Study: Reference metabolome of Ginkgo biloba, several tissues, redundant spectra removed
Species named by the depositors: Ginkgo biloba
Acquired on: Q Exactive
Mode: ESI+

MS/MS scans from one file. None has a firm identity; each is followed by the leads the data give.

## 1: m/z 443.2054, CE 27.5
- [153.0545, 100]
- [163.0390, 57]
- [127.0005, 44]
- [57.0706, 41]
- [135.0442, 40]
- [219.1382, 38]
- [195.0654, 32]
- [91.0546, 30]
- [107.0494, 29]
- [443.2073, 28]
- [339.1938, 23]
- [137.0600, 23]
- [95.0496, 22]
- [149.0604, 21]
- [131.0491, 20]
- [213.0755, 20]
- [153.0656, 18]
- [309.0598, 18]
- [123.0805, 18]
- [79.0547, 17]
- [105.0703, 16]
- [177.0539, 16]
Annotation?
Small ions: 153.0656 C7H9N2O2+, 153.0545 C8H9O3+, 137.0600 C8H9O2+, 123.0805 C8H11O+, 107.0494 C7H7O+, 105.0703 C8H9+, 95.0496 C6H7O+, 91.0546 C7H7+, 79.0547 C6H7+.

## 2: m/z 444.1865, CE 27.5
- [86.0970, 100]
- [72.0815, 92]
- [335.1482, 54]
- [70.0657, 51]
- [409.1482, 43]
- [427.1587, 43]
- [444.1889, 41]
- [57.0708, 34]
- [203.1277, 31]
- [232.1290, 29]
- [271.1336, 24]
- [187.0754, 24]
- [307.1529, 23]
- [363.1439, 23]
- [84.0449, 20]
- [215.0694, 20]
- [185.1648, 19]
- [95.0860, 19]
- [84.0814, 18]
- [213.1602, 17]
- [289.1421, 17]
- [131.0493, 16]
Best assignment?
Tentative composition C20H30NO10+.
Peaks:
  444.1889 = C20H30NO10+ (precursor)
  363.1439 = C19H23O7+ (loss of CH7NO3)
  271.1336 = C17H19O3+
  203.1277 = C10H19O4+
  187.0754 = C12H11O2+
  131.0493 = C9H7O+
  95.0860 = C7H11+
  86.0970 = C5H12N+
  84.0814 = C5H10N+
  84.0449 = C4H6NO+
  72.0815 = C4H10N+
  70.0657 = C4H8N+
  57.0708 = C4H9+

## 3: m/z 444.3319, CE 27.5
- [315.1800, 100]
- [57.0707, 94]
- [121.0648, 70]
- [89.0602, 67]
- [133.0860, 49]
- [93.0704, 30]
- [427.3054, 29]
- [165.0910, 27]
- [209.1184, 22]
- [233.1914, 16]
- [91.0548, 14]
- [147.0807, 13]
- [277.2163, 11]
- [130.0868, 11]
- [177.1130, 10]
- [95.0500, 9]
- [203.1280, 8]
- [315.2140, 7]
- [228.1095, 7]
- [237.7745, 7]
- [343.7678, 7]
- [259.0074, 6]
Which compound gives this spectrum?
[M+NH4]+ of C24H42O6, probably CC(C)(C)CC(C)(C)c1ccc(OCCOCCOCCOCCOCCO)cc1.
Structure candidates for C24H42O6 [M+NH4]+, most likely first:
  CC(C)(C)CC(C)(C)c1ccc(OCCOCCOCCOCCOCCO)cc1, p=0.75
  none of these, p=0.25
Peaks:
  427.3054 = C24H43O6+ (loss of NH3)
  315.1800 = C16H27O6+
  209.1184 = C12H17O3+
  203.1280 = C10H19O4+
  165.0910 = C10H13O2+
  147.0807 = C10H11O+
  121.0648 = C8H9O+
  95.0500 = C6H7O+
  93.0704 = C7H9+
  91.0548 = C7H7+
  57.0707 = C4H9+

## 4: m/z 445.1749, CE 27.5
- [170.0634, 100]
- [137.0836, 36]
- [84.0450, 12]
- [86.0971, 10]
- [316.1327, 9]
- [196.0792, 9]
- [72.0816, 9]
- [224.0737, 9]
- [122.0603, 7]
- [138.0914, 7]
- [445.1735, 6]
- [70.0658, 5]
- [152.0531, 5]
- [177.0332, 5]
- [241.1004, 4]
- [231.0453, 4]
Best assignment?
Likely formula C18H28N4O7S ([M+H]+, ion C18H29N4O7S+).
Structure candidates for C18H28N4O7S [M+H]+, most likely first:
  NC(CCC(=O)NC(CSC1CCN2CC=C(CO)C12)C(=O)NCC(=O)O)C(=O)O, p=0.19
  none of these, p=0.81
Peaks:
  445.1735 = C18H29N4O7S+ (precursor)
  316.1327 = C13H22N3O4S+
  241.1004 = C11H17N2O2S+
  224.0737 = C11H14NO2S+
  196.0792 = C10H14NOS+
  170.0634 = C8H12NOS+
  152.0531 = C8H10NS+
  138.0914 = C8H12NO+
  137.0836 = C8H11NO+•
  122.0603 = C7H8NO+
  86.0971 = C5H12N+
  84.0450 = C4H6NO+
  72.0816 = C4H10N+
  70.0658 = C4H8N+

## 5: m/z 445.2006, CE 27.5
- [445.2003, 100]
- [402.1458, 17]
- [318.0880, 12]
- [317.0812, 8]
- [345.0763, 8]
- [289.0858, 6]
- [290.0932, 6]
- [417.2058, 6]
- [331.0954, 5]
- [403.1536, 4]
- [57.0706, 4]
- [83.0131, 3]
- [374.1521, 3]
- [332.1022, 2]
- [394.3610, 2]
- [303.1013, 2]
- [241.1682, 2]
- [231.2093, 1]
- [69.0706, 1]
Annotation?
Tentative composition C28H29O5+.
Structure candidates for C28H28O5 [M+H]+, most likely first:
  2,5-bis[5-(furan-2-yl)furan-2-yl]-3-octylfuran, CCCCCCCCc1cc(-c2ccc(-c3ccco3)o2)oc1-c1ccc(-c2ccco2)o1, p=0.34
  none of these, p=0.66
Peaks:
  445.2003 = C28H29O5+ (precursor)
  417.2058 = C27H29O4+ (loss of CO)
  403.1536 = C25H23O5+ (loss of C3H6)
  402.1458 = C25H22O5+•
  374.1521 = C24H22O4+•
  345.0763 = C21H13O5+
  317.0812 = C20H13O4+
  303.1013 = C20H15O3+
  290.0932 = C19H14O3+•
  289.0858 = C19H13O3+
  83.0131 = C4H3O2+
  69.0706 = C5H9+
  57.0706 = C4H9+

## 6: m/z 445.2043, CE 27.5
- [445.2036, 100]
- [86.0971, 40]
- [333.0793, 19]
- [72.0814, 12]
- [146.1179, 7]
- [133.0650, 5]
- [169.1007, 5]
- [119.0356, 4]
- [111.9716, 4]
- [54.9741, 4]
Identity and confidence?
Small ions: 146.1179 C7H16NO2+, 119.0356 C5H3N4+.

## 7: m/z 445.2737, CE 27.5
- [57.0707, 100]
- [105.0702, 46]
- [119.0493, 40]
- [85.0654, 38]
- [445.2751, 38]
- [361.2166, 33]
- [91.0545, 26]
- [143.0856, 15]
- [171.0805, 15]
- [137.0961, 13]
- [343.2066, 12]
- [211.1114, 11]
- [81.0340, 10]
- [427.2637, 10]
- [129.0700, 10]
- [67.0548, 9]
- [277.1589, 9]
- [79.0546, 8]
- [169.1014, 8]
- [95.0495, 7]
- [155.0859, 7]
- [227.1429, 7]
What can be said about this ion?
Tentative composition C30H37O3+.
Peaks:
  445.2751 = C30H37O3+ (precursor)
  427.2637 = C30H35O2+ (loss of H2O)
  361.2166 = C25H29O2+ (loss of C5H8O)
  343.2066 = C25H27O+
  277.1589 = C20H21O+
  227.1429 = C16H19O+
  211.1114 = C15H15O+
  171.0805 = C12H11O+
  169.1014 = C13H13+
  155.0859 = C12H11+
  143.0856 = C11H11+
  137.0961 = C9H13O+
  129.0700 = C10H9+
  119.0493 = C8H7O+
  105.0702 = C8H9+
  95.0495 = C6H7O+
  91.0545 = C7H7+
  85.0654 = C5H9O+
  81.0340 = C5H5O+
  79.0546 = C6H7+
  67.0548 = C5H7+
  57.0707 = C4H9+

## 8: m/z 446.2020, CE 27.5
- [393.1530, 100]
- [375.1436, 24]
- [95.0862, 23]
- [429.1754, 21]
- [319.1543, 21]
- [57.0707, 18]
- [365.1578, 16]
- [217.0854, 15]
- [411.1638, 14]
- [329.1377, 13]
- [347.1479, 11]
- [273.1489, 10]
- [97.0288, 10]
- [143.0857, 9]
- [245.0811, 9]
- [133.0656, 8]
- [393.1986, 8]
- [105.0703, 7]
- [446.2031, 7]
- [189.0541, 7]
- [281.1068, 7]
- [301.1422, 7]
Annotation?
Likely formula C20H28O10 ([M+NH4]+, ion C20H32NO10+).

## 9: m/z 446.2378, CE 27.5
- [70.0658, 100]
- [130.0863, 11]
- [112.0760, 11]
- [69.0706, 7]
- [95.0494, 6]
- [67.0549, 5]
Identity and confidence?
Small ions: 130.0863 C6H12NO2+, 112.0760 C6H10NO+, 95.0494 C6H7O+.

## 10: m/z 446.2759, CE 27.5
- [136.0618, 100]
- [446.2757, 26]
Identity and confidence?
Small ions: 136.0618 C5H6N5+. Candidate ion formulas, none certain: C23H36N5O4+ (91% of fragment height).

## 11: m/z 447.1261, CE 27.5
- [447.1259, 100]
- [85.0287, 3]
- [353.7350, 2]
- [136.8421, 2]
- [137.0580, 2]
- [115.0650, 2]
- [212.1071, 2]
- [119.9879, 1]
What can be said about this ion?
Tentative composition C20H24NaO10+.

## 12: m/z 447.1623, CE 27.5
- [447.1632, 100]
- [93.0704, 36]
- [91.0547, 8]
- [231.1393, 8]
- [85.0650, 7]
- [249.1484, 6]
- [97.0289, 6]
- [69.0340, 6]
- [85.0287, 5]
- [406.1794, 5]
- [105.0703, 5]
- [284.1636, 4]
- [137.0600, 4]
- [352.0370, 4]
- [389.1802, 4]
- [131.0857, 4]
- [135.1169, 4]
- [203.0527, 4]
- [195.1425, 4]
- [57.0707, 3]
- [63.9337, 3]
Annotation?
Likely formula C21H28O9 ([M+Na]+, ion C21H28NaO9+).
Peaks:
  447.1632 = C21H28NaO9+ (precursor)
  249.1484 = C15H21O3+
  203.0527 = C6H12NaO6+
  137.0600 = C8H9O2+
  135.1169 = C10H15+
  131.0857 = C10H11+
  105.0703 = C8H9+
  97.0289 = C5H5O2+
  93.0704 = C7H9+
  91.0547 = C7H7+
  85.0650 = C5H9O+
  85.0287 = C4H5O2+
  69.0340 = C4H5O+
  57.0707 = C4H9+

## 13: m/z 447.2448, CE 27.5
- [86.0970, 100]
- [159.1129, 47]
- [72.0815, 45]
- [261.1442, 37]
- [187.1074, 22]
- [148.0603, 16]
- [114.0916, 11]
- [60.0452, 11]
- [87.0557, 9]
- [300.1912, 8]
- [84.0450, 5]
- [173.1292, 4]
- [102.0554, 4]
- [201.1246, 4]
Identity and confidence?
Tentative composition C19H35N4O8+. The call may need more than this one scan.
Peaks:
  300.1912 = C14H26N3O4+
  261.1442 = C11H21N2O5+
  201.1246 = C9H17N2O3+
  187.1074 = C8H15N2O3+
  173.1292 = C8H17N2O2+
  159.1129 = C7H15N2O2+
  148.0603 = C5H10NO4+
  114.0916 = C6H12NO+
  102.0554 = C4H8NO2+
  87.0557 = C3H7N2O+
  86.0970 = C5H12N+
  84.0450 = C4H6NO+
  72.0815 = C4H10N+
  60.0452 = C2H6NO+

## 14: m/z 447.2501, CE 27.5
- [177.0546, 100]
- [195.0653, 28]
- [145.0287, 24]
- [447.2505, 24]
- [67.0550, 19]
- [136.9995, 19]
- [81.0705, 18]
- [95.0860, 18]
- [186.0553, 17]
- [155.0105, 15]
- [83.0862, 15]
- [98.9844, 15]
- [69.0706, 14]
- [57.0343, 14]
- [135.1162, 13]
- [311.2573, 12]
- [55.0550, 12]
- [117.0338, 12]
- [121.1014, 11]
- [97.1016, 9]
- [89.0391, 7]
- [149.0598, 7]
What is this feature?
Small ions: 121.1014 C9H13+, 97.1016 C7H13+, 95.0860 C7H11+, 89.0391 C7H5+, 83.0862 C6H11+.

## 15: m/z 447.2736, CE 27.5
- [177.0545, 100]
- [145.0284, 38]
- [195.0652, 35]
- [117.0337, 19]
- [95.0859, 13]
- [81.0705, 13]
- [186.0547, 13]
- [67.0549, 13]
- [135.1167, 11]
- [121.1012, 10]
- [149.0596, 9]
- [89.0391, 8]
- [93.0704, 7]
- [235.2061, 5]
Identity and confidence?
Likely formula C26H38O6 ([M+H]+, ion C26H39O6+).
Peaks:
  235.2061 = C16H27O+
  195.0652 = C10H11O4+
  177.0545 = C10H9O3+
  149.0596 = C9H9O2+
  145.0284 = C9H5O2+
  135.1167 = C10H15+
  121.1012 = C9H13+
  117.0337 = C8H5O+
  95.0859 = C7H11+
  93.0704 = C7H9+
  89.0391 = C7H5+
  81.0705 = C6H9+
  67.0549 = C5H7+

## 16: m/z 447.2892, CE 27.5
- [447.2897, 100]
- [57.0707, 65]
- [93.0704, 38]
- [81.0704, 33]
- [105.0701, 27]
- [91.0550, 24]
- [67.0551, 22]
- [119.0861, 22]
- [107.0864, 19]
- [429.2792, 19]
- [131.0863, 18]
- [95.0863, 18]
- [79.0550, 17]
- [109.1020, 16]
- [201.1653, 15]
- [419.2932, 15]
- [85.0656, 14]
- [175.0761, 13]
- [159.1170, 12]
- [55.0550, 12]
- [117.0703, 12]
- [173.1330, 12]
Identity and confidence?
Tentative composition C30H39O3+.
Peaks:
  447.2897 = C30H39O3+ (precursor)
  429.2792 = C30H37O2+ (loss of H2O)
  175.0761 = C11H11O2+
  173.1330 = C13H17+
  159.1170 = C12H15+
  131.0863 = C10H11+
  119.0861 = C9H11+
  117.0703 = C9H9+
  109.1020 = C8H13+
  107.0864 = C8H11+
  105.0701 = C8H9+
  95.0863 = C7H11+
  93.0704 = C7H9+
  91.0550 = C7H7+
  85.0656 = C5H9O+
  81.0704 = C6H9+
  79.0550 = C6H7+
  67.0551 = C5H7+
  57.0707 = C4H9+
  55.0550 = C4H7+

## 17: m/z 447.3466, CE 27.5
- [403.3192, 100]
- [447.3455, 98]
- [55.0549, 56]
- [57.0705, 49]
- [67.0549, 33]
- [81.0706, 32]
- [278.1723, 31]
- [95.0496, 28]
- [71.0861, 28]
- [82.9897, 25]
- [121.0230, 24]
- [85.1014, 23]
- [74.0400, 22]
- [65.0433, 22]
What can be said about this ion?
Ion formula C28H47O4+; adduct and structure open.
Peaks:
  447.3455 = C28H47O4+ (precursor)
  95.0496 = C6H7O+
  85.1014 = C6H13+
  81.0706 = C6H9+
  71.0861 = C5H11+
  67.0549 = C5H7+
  57.0705 = C4H9+
  55.0549 = C4H7+

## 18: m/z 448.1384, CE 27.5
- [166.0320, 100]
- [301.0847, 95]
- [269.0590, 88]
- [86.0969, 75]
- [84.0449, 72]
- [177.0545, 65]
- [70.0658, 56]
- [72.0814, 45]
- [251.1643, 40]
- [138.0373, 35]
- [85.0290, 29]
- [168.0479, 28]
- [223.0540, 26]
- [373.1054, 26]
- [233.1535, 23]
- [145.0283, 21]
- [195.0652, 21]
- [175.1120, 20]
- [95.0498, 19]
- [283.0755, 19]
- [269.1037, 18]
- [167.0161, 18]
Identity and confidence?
Candidate ion formulas, none certain: C17H26N3O9S+ (85% of fragment height). If C17H26N3O9S+: assigned ions: 301.0847 C12H17N2O5S+, 283.0755 C12H15N2O4S+, 269.0590 C11H13N2O4S+, 251.1643 C15H23O3+, 233.1535 C15H21O2+, 223.0540 C10H11N2O2S+, 195.0652 C10H11O4+, 177.0545 C10H9O3+, 175.1120 C12H15O+, 168.0479 C8H10NOS+, 167.0161 C8H7O2S+, 166.0320 C8H8NOS+, 145.0283 C9H5O2+, 138.0373 C7H8NS+, 95.0498 C6H7O+, 86.0969 C5H12N+, 85.0290 C4H5O2+, 84.0449 C4H6NO+, 72.0814 C4H10N+, 70.0658 C4H8N+.

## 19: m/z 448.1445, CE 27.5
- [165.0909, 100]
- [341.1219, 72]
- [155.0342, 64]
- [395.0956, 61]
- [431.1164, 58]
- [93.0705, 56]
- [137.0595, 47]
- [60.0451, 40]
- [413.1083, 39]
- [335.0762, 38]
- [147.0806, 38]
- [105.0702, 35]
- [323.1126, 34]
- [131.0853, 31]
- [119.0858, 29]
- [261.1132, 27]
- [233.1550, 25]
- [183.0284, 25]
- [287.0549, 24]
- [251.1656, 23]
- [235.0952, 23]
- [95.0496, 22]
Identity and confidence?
Tentative composition C18H26NO12+.
Peaks:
  413.1083 = C18H21O11+ (loss of H2O + NH3)
  335.0762 = C16H15O8+
  323.1126 = C16H19O7+
  287.0549 = C15H11O6+
  261.1132 = C15H17O4+
  183.0284 = C8H7O5+
  165.0909 = C10H13O2+
  155.0342 = C7H7O4+
  147.0806 = C10H11O+
  137.0595 = C8H9O2+
  131.0853 = C10H11+
  119.0858 = C9H11+
  105.0702 = C8H9+
  95.0496 = C6H7O+
  93.0705 = C7H9+
  60.0451 = C2H6NO+

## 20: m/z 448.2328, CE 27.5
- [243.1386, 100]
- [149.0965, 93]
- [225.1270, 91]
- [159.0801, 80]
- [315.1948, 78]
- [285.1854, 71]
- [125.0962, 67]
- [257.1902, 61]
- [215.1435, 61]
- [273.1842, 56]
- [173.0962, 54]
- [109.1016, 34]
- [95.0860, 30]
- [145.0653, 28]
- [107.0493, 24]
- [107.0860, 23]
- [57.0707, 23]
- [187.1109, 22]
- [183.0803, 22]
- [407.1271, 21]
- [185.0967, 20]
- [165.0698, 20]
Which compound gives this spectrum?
Tentative composition C24H34NO7+.
Peaks:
  315.1948 = C20H27O3+
  285.1854 = C19H25O2+
  273.1842 = C18H25O2+
  257.1902 = C18H25O+
  243.1386 = C16H19O2+
  225.1270 = C16H17O+
  215.1435 = C15H19O+
  185.0967 = C13H13O+
  183.0803 = C13H11O+
  173.0962 = C12H13O+
  165.0698 = C13H9+
  159.0801 = C11H11O+
  149.0965 = C10H13O+
  145.0653 = C10H9O+
  125.0962 = C8H13O+
  109.1016 = C8H13+
  107.0860 = C8H11+
  107.0493 = C7H7O+
  95.0860 = C7H11+
  57.0707 = C4H9+

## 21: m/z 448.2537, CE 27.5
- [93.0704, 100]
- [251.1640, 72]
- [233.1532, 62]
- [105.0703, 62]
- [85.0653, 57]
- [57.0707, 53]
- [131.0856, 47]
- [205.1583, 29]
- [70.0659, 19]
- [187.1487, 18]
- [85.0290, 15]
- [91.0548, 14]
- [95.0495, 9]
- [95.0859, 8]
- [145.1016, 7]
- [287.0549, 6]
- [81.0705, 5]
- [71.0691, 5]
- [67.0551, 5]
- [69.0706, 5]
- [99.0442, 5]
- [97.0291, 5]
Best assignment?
Likely formula C21H34O9 ([M+NH4]+, ion C21H38NO9+).
Peaks:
  251.1640 = C15H23O3+
  233.1532 = C15H21O2+
  205.1583 = C14H21O+
  187.1487 = C14H19+
  145.1016 = C11H13+
  131.0856 = C10H11+
  105.0703 = C8H9+
  99.0442 = C5H7O2+
  97.0291 = C5H5O2+
  95.0859 = C7H11+
  95.0495 = C6H7O+
  93.0704 = C7H9+
  91.0548 = C7H7+
  85.0653 = C5H9O+
  85.0290 = C4H5O2+
  81.0705 = C6H9+
  69.0706 = C5H9+
  67.0551 = C5H7+
  57.0707 = C4H9+

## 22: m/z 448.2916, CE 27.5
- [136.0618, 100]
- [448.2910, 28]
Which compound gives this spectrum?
Small ions: 136.0618 C5H6N5+. Candidate ion formulas, none certain: C23H38N5O4+ (85% of fragment height). If right, neutral C23H37N5O4, [M+H]+.
